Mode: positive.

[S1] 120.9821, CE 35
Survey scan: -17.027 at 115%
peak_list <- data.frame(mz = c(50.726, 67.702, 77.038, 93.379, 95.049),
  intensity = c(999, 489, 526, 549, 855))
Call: Likely inorganic or metal-containing ion. This scan alone may not settle the call. (p = 0.78). Elutes at 9.3 min.

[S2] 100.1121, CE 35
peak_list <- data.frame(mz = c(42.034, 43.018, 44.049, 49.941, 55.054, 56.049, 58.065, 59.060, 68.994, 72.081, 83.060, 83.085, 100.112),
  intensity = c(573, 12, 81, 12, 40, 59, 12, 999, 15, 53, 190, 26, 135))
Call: Ion C6H14N+, likely [M+H]+ of C6H13N; structure open. Some main peaks are unassigned, so the spectrum may be mixed. The spectrum may be mixed. Elutes at 9.4 min.

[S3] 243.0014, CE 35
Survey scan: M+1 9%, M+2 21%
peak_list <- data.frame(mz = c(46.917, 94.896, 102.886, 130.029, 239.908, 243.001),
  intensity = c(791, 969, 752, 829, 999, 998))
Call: Likely inorganic or metal-containing ion. (p = 0.65). Elutes at 10.0 min.

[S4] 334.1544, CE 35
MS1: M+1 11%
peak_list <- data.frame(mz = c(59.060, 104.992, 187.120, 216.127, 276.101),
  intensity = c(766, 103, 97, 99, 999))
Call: Tentative composition C12H24N5O4S+. (p = 0.72). Elutes at 9.4 min.
Peak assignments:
- m/z 59.060 C2H7N2+
- m/z 216.127 C8H18N5S+ (C4H6O4 lost)
- m/z 276.101 C10H18N3O4S+ (C2H6N2 lost)

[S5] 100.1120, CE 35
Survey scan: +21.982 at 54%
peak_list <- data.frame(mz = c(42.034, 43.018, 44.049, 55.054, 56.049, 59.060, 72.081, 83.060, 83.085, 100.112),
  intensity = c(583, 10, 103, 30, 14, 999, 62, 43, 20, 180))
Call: Ion C6H14N+, likely [M+H]+ of C6H13N; structure open. Some main peaks are unassigned, so the spectrum may be mixed. Elutes at 9.0 min.

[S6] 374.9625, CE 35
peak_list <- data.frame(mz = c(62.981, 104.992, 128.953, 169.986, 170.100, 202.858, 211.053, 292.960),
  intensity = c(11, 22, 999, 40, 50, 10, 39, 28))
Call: Likely inorganic or metal-containing ion. (p = 0.80). Elutes at 10.6 min.

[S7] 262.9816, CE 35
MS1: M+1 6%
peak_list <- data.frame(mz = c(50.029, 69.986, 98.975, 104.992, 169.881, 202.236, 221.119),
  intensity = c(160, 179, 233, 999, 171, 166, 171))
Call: Likely inorganic or metal-containing ion. This scan alone may not settle the call. (p = 0.78). Elutes at 11.1 min.

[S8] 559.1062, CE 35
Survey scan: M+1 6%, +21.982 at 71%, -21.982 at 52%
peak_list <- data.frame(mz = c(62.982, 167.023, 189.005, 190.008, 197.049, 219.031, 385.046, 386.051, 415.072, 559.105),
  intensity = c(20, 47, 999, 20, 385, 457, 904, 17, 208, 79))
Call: Candidate ion formulas, none certain: C29H18F3N4O3S+ 0.11. Elutes at 10.9 min.

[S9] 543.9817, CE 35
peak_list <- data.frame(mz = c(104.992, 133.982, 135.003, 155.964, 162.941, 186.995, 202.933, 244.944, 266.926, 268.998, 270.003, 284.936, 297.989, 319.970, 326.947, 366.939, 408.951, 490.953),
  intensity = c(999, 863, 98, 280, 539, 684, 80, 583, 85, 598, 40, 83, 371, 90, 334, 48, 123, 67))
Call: Likely inorganic or metal-containing ion. (p = 0.80). Elutes at 10.5 min.

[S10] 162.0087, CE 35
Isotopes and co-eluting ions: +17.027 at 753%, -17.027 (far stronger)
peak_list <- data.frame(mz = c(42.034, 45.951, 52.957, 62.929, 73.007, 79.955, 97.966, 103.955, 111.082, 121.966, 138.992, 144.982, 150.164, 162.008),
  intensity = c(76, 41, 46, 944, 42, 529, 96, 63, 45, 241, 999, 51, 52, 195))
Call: Likely inorganic or metal-containing ion. (p = 0.80). Elutes at 9.4 min.

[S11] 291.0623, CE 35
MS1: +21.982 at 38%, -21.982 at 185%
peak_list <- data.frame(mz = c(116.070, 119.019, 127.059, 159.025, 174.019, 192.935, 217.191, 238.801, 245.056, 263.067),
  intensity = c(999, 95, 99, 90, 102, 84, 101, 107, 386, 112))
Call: Ion C8H16N2NaO6S+, likely [M+Na]+ of C8H16N2O6S; structure open. This ion alone may not settle the call. (p = 0.87). Elutes at 9.7 min.
Peak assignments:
- m/z 116.070 C5H10NO2+ (C3H6NNaO4S lost)
- m/z 174.019 C4H9NNaO3S+ (C4H7NO3 lost)
- m/z 245.056 C7H14N2NaO4S+ (CH2O2 lost)
- m/z 263.067 C7H16N2NaO5S+ (CO lost)

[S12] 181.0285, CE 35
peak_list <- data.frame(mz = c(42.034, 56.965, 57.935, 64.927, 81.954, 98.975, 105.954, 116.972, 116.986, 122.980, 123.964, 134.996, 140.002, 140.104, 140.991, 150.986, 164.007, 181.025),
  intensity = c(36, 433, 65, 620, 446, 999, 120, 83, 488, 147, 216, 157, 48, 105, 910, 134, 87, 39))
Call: Likely inorganic or metal-containing ion. (p = 0.80) The spectrum may be mixed. Elutes at 11.0 min.

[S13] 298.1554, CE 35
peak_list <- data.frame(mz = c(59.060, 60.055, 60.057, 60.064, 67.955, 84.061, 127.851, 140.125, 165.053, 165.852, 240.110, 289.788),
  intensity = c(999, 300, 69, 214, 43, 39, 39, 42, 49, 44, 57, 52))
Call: Candidate ion formulas, none certain: C17H20N3O2+ 0.78. Top candidate: [M+H]+ of C17H19N3O2. Small ions: 59.060 C2H7N2+. The spectrum may be mixed. Elutes at 11.0 min.

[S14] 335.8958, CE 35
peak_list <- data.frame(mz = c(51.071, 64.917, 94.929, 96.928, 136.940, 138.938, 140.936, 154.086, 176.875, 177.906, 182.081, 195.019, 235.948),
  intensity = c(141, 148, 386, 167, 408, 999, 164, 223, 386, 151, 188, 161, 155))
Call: Likely inorganic or metal-containing ion. (p = 0.65). Elutes at 10.0 min.

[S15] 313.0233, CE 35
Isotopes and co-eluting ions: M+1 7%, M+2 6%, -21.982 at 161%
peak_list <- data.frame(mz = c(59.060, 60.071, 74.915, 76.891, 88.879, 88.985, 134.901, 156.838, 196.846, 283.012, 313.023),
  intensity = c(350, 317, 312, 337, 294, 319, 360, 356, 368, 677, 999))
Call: Likely inorganic or metal-containing ion. (p = 0.65). Elutes at 10.2 min.

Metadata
Organism: Homo sapiens
Acquired on: Thermo Orbitrap Fusion Lumos Tribrid
Health: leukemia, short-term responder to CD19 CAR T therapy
Method: HILIC positive mode
Material: CAR-T cells
Treatment: untreated control
This injection: outcome: Short term responders
Project: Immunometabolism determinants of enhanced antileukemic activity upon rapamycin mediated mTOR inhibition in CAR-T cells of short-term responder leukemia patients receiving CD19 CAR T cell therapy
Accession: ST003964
